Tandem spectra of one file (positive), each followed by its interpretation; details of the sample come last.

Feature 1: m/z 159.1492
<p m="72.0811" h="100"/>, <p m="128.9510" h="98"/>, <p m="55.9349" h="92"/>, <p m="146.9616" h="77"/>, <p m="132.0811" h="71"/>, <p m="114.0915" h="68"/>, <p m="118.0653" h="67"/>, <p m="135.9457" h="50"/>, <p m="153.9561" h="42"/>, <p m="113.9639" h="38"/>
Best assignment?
Likely inorganic or metal-containing ion. RT 1.0 min.

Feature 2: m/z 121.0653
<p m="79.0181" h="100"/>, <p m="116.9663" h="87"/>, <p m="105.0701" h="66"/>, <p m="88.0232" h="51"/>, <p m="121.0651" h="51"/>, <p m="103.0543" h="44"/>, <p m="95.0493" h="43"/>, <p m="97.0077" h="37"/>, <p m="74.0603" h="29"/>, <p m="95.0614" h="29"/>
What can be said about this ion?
Precursor loses H2O to 103.0543, C3H6 to 79.0181. Low-mass fragments fit 105.0701 C8H9+, 103.0543 C8H7+, 79.0181 C5H3O+. RT 1.3 min.

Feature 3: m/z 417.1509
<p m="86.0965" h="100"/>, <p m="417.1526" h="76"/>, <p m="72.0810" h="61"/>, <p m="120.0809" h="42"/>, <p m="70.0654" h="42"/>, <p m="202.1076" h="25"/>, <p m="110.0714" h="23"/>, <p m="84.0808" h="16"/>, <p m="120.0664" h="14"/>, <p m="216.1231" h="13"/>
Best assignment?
Ranked ion formulas (unconfirmed): C17H25N2O10+ (score 0.15, explains 76%). Low-mass fragments fit 120.0809 C8H10N+, 120.0664 C4H10NO3+, 86.0965 C5H12N+, 84.0808 C5H10N+, 72.0810 C4H10N+, 70.0654 C4H8N+. RT 2.3 min.

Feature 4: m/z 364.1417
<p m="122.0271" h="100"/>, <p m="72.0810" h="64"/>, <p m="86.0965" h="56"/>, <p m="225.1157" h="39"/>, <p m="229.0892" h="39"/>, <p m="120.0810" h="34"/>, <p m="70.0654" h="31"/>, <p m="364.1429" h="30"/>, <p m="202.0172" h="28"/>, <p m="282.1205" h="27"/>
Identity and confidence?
Probably not a sample metabolite as such: calcium adduct ion, CaC17H26NO5+. RT 2.4 min.

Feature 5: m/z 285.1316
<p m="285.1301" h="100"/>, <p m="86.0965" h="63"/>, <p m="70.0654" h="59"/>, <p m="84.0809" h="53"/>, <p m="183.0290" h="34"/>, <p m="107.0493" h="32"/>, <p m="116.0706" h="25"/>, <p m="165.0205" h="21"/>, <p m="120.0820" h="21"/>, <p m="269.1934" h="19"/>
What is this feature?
Low-mass fragments fit 120.0820 C8H10N+, 116.0706 C5H10NO2+, 86.0965 C5H12N+, 84.0809 C5H10N+, 70.0654 C4H8N+. RT 2.5 min.

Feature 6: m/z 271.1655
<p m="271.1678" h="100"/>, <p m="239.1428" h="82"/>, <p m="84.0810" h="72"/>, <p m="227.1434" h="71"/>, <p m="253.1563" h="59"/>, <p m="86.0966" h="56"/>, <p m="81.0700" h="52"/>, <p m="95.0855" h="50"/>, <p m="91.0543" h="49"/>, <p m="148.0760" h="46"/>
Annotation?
Precursor loses H2O to 253.1563. Low-mass fragments fit 95.0855 C7H11+, 91.0543 C7H7+, 86.0966 C5H12N+, 84.0810 C5H10N+, 81.0700 C6H9+. RT 2.6 min.

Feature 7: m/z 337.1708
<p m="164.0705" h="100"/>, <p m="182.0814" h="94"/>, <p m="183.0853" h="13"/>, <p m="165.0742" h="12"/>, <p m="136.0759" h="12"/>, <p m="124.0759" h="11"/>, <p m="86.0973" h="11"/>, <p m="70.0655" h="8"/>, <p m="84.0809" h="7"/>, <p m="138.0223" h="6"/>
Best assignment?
Low-mass fragments fit 86.0973 C5H12N+, 84.0809 C5H10N+, 70.0655 C4H8N+. RT 2.7 min.

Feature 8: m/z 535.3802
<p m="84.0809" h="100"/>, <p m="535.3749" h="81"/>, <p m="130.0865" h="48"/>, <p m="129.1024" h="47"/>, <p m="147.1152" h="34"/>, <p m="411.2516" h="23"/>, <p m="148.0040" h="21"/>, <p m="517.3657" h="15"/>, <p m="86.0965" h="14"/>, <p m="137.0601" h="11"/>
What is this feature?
Low-mass fragments fit 86.0965 C5H12N+, 84.0809 C5H10N+. RT 3.2 min.

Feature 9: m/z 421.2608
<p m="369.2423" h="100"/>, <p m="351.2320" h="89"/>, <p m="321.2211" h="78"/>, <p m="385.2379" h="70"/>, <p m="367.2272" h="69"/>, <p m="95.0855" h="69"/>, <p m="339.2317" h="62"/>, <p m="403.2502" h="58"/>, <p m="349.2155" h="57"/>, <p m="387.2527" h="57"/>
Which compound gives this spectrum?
Ion formula C24H37O6+; adduct and structure open. RT 3.4 min.

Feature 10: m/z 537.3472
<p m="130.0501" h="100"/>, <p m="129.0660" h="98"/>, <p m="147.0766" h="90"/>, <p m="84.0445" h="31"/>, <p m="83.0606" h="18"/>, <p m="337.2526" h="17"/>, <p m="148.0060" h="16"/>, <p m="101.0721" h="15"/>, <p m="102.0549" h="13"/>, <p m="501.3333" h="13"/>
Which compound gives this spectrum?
Low-mass fragments fit 130.0501 C5H8NO3+, 102.0549 C4H8NO2+, 101.0721 C4H9N2O+, 84.0445 C4H6NO+, 83.0606 C4H7N2+. RT 3.4 min.

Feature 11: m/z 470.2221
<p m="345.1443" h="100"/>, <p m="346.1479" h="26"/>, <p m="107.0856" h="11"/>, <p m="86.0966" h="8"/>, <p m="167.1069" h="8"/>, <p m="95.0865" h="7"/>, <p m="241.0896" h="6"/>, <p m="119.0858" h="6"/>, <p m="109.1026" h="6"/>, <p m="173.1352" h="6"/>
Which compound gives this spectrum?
Low-mass fragments fit 119.0858 C9H11+, 107.0856 C8H11+, 95.0865 C7H11+, 86.0966 C5H12N+. RT 3.5 min.

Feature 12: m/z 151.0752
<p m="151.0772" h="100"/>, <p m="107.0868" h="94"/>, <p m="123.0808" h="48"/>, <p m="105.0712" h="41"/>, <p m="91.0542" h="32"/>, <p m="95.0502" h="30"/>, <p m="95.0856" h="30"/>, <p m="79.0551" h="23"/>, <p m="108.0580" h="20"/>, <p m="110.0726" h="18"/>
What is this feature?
Precursor loses CO to 123.0808, C2H4O2 to 91.0542. Low-mass fragments fit 95.0856 C7H11+, 95.0502 C6H7O+, 91.0542 C7H7+, 79.0551 C6H7+. RT 3.7 min.

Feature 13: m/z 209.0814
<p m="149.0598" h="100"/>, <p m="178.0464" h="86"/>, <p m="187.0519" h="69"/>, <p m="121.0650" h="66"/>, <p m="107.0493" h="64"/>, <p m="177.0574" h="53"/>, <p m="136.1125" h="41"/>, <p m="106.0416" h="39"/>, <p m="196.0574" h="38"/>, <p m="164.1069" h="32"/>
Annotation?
Precursor loses C2H4O2 to 149.0598. RT 3.8 min.

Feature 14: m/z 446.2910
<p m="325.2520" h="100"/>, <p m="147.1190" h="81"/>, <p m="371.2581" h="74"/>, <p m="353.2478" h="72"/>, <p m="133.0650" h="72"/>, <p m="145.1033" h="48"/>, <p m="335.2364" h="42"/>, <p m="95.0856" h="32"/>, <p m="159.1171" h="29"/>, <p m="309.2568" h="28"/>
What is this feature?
Tentative composition C24H41NNaO5+. This ion alone may not settle the call. RT 4.3 min.
Assigned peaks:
159.1171 = C12H15+
133.0650 = C9H9O+
95.0856 = C7H11+

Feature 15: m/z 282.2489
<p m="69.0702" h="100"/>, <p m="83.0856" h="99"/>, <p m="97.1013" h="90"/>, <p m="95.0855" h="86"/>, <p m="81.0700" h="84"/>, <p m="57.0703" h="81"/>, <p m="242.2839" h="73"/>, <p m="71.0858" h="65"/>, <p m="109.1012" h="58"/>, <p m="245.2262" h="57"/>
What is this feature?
Low-mass fragments fit 81.0700 C6H9+, 71.0858 C5H11+, 69.0702 C5H9+, 57.0703 C4H9+. RT 5.4 min.

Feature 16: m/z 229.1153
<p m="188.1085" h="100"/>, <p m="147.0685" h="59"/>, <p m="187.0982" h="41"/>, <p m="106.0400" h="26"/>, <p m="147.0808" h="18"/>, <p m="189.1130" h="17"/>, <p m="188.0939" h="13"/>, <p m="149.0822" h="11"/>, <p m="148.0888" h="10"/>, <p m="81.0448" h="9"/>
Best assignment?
Not annotated. RT 7.6 min.

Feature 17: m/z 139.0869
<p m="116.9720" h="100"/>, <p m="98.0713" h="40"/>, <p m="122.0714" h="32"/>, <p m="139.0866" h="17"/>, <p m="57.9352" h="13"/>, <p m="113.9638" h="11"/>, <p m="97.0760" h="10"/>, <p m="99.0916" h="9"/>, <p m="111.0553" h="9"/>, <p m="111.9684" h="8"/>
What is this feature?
Tentative composition C7H11N2O+. The call may need more than this one scan. Much of the strong signal is not assigned to this ion. RT 7.8 min.

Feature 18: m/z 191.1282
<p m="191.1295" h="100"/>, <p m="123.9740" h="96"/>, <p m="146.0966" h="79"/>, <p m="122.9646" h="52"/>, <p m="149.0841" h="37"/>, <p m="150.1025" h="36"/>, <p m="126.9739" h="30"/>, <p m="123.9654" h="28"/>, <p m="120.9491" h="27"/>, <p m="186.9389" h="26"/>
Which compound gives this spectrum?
Tentative composition C10H15N4+. The call may need more than this one scan. Much of the strong signal is not assigned to this ion. RT 7.8 min.

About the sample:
Source: Mus musculus
Acquired on: Q-Exactive
Preparation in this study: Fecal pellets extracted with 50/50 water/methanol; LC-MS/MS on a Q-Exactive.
Sample: medium: high-fat diet; setting: On counter; material: feces; dose: 8 weeks; treatment: room air control; time: collection 17; extract: 50/50 water/methanol; genotype: LDLR knockout; cage: 3; latitude and longitude as deposited: 32.84 N, 117.26 W
Study: Mouse Fecal Metabolites
Tags: Mouse, Fecal, Feces
